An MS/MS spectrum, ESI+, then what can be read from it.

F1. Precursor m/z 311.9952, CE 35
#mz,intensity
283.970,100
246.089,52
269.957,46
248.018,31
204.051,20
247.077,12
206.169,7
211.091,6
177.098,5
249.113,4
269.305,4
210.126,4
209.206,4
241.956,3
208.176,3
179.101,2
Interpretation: Reads as inorganic or metal-containing ion. A better scan would help confirm this. tR 0.0 min.

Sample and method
Organism listed for the study: Brassica oleracea var. capitata
Mass spectrometer: LTQ-FT (Thermo Fisher Scientific)
Sample metadata: organism: Brassica oleracea var. capitata; cultivar: Satsuki Jouou; tissue: leaf
Data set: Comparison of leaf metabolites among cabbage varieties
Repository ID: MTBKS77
